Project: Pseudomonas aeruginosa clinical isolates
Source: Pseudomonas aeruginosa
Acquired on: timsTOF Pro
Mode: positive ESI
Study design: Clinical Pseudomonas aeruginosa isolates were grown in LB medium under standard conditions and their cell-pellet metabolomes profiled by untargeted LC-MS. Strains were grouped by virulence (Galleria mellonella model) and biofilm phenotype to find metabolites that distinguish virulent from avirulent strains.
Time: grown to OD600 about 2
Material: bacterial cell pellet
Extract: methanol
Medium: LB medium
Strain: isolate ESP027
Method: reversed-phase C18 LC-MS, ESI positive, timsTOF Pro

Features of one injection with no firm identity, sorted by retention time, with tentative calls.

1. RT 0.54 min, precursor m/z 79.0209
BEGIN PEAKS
46.994 | 3
48.974 | 4
61.011 | 13 <C2H5S+>
62.018 | 5
62.990 | 3
63.997 | 100
79.021 | 46 <precursor>
END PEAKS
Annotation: [M+H]+ of C2H6OS, probably Dimethyl sulfoxide, C[S+](C)[O-].
Ranked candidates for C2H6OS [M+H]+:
- Dimethyl sulfoxide, C[S+](C)[O-] (0.78)
- none of these (0.22)

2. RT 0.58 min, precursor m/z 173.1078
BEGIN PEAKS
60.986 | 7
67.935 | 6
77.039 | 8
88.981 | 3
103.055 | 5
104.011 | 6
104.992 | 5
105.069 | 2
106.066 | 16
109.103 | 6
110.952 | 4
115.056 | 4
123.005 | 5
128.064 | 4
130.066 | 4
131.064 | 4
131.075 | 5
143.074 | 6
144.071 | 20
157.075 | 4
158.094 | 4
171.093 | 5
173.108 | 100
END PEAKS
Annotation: Ion formula C11H13N2+; adduct and structure open. A better scan would help confirm this.

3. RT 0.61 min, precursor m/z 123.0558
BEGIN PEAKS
77.038 | 5
78.034 | 5 <C5H4N+>
78.988 | 2
79.055 | 4
80.050 | 42 <C5H6N+>
80.981 | 12
94.066 | 6
95.024 | 4 <C4H3N2O+>
95.061 | 3 <C5H7N2+>
96.045 | 6 <C5H6NO+>
96.079 | 3
104.013 | 2
105.069 | 4
106.029 | 3 <C6H4NO+>
106.073 | 4
106.904 | 2
123.056 | 100 <precursor>
END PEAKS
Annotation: [M+H]+ of C6H6N2O, probably Nicotinamide, NC(=O)c1cccnc1. Class: Pyridines and derivatives. A better scan would help confirm this.
Ranked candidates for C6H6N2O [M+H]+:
- Nicotinamide, NC(=O)c1cccnc1 (0.73)
- 4H-pyridine-4-carboxamide, NC(=O)C1C=C=NC=C1 (0.09)
- none of these (0.18)

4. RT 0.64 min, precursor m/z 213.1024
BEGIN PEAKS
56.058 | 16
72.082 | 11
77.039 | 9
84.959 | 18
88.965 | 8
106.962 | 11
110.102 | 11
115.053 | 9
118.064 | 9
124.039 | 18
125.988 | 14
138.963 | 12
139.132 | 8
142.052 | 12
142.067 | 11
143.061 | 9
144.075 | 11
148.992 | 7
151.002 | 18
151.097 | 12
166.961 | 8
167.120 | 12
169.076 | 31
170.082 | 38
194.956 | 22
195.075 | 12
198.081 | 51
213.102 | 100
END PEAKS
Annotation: C13H13N2O+; most likely C13H12N2O as [M+H]+. No structure assigned. Much of the strong signal is not assigned to this ion.

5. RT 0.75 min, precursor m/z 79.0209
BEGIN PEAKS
46.994 | 5 <CH3S+>
48.973 | 3
60.974 | 2
61.011 | 10 <C2H5S+>
62.018 | 5
62.990 | 4 <CH3OS+>
63.997 | 100
79.021 | 72 <precursor>
END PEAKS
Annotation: [M+H]+ of C2H6OS, probably Dimethyl sulfoxide, C[S+](C)[O-].
Ranked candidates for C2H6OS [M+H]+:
- Dimethyl sulfoxide, C[S+](C)[O-] (0.78)
- none of these (0.22)

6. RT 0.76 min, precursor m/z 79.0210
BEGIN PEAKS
46.995 | 6 <CH3S+>
48.973 | 4
53.038 | 2
61.010 | 13 <C2H5S+>
62.018 | 7
62.990 | 5 <CH3OS+>
63.997 | 100
79.021 | 58 <precursor>
END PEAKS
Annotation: [M+H]+ of C2H6OS, probably Dimethyl sulfoxide, C[S+](C)[O-].
Ranked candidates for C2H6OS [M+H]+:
- Dimethyl sulfoxide, C[S+](C)[O-] (0.78)
- none of these (0.22)

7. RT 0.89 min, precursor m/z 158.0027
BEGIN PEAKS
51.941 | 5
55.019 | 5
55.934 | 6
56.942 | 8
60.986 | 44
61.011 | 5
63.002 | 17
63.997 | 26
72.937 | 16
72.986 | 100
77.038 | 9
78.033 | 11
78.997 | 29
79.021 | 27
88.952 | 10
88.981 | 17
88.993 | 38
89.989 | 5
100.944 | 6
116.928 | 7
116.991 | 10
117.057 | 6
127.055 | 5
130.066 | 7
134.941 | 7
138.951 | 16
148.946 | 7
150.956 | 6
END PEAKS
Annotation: Reads as inorganic or metal-containing ion. A better scan would help confirm this.

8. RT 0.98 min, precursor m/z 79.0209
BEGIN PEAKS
46.995 | 3
48.974 | 2
61.010 | 16 <C2H5S+>
62.018 | 7
62.989 | 5 <CH3OS+>
63.997 | 100
79.021 | 48 <precursor>
END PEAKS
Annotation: [M+H]+ of C2H6OS, probably Dimethyl sulfoxide, C[S+](C)[O-].
Ranked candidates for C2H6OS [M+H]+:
- Dimethyl sulfoxide, C[S+](C)[O-] (0.78)
- none of these (0.22)

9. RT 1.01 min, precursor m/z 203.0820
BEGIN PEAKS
53.037 | 11
67.054 | 10 <C5H7+>
69.044 | 12 <C3H5N2+>
77.038 | 10 <C6H5+>
82.029 | 9 <C4H4NO+>
82.056 | 8
84.044 | 8 <C4H6NO+>
84.081 | 21
84.959 | 8
103.057 | 12
104.027 | 10 <C7H4O+•>
105.034 | 9 <C7H5O+>
105.045 | 17 <C6H5N2+>
116.049 | 9 <C8H6N+>
117.057 | 13 <C8H7N+•>
120.047 | 9
129.106 | 8
130.027 | 10
130.065 | 35 <C9H8N+>
140.047 | 13
144.980 | 8
157.075 | 10
162.975 | 19
184.060 | 16
185.072 | 100 <C11H9N2O+>
186.075 | 44
187.116 | 16
203.081 | 34 <precursor>
END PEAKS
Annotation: [M+H]+ of C11H10N2O2; best candidate, uncertain: Vasicinone, O=c1c2ccccc2nc2n1CCC2O.
Ranked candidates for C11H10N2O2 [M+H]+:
- Vasicinone, O=c1c2ccccc2nc2n1CCC2O (0.58)
- none of these (0.42)

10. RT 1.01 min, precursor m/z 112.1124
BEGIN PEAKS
55.054 | 18 <C4H7+>
56.049 | 1
67.055 | 1
68.017 | 2
69.045 | 1
69.983 | 1
70.065 | 4 <C4H8N+>
70.980 | 7
71.069 | 1
74.991 | 1
78.003 | 1
84.081 | 45 <C5H10N+>
84.995 | 1
85.084 | 1
86.991 | 1
88.991 | 4
89.974 | 2
97.088 | 1
98.987 | 2
112.112 | 100 <precursor>
END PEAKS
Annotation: Ion formula C7H14N+; adduct and structure open. A better scan would help confirm this.

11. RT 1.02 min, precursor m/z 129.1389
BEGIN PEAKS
53.041 | 2
55.054 | 5 <C4H7+>
56.050 | 3
58.065 | 10 <C3H8N+>
60.987 | 2
66.018 | 4
68.982 | 5
69.982 | 2
70.979 | 5
72.081 | 51 <C4H10N+>
74.026 | 2
78.986 | 2
78.997 | 2
84.044 | 2
84.081 | 98 <C5H10N+>
85.084 | 5
86.061 | 2
88.981 | 7
88.991 | 4
96.987 | 6
98.986 | 3
108.969 | 3
110.009 | 4
112.007 | 4
112.113 | 100 <C7H14N+>
120.947 | 2
124.995 | 3
129.139 | 16 <precursor>
END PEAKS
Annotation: C7H17N2+; most likely C7H16N2 as [M+H]+. No structure assigned.
Ranked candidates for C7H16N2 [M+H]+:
- 3-pyrrolidin-1-ylpropan-1-amine, NCCCN1CCCC1 (0.22)
- none of these (0.78)

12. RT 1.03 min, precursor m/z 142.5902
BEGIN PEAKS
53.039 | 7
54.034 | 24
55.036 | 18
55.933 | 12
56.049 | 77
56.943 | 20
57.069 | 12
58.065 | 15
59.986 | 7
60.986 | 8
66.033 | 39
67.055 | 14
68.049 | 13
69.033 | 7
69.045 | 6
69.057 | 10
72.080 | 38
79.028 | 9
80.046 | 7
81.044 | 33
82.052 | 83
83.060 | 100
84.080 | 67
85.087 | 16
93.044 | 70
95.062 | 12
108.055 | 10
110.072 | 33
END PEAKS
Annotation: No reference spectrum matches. Formula: undetermined.

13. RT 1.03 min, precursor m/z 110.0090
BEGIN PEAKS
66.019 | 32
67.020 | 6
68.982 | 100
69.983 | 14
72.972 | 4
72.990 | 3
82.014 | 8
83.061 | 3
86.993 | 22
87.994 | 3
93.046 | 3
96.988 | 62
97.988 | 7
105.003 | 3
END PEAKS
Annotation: Reads as magnesium adduct ion (MgC3H4NO2+).

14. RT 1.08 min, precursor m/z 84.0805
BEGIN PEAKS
54.034 | 9 <C3H4N+>
55.054 | 3 <C4H7+>
56.049 | 31 <C3H6N+>
56.965 | 1
57.054 | 2
65.037 | 2
66.043 | 1
67.054 | 24 <C5H7+>
68.049 | 3 <C4H6N+>
68.058 | 3
69.057 | 25
70.054 | 2
71.952 | 1
84.080 | 100 <precursor>
END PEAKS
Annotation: C5H10N+; most likely C5H9N as [M+H]+. No structure assigned. A better scan would help confirm this.
Ranked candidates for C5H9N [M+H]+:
- Pentanenitrile, CCCCC#N (0.19)
- 1-Piperideine, C1=NCCCC1 (0.09)
- 2,3-dimethylcycloprop-2-en-1-amine, CC1=C(C)C1N (0.03)
- none of these (0.69)

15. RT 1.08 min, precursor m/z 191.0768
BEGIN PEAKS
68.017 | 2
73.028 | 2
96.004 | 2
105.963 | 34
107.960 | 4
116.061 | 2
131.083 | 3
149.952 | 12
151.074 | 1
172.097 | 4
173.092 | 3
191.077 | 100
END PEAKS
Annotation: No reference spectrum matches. Formula: undetermined.

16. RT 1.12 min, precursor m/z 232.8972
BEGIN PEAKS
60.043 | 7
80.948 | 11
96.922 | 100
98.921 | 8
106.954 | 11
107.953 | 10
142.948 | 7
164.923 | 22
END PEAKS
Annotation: Reads as inorganic or metal-containing ion.

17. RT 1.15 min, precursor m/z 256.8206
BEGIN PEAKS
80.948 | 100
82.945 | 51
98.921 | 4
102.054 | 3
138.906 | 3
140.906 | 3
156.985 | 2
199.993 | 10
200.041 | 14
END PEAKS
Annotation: Reads as inorganic or metal-containing ion.

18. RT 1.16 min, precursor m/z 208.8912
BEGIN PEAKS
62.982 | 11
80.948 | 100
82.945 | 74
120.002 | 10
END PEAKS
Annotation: Reads as inorganic or metal-containing ion.

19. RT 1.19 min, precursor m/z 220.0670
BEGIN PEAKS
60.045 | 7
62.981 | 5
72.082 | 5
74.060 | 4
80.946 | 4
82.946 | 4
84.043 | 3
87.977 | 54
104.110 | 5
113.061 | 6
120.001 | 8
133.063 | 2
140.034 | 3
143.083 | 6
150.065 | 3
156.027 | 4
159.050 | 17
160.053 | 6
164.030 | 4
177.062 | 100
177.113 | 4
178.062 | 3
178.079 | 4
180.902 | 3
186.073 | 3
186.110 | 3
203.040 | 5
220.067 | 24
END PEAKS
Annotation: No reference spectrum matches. Formula: undetermined. Precursor loses HNCO to 177.062.
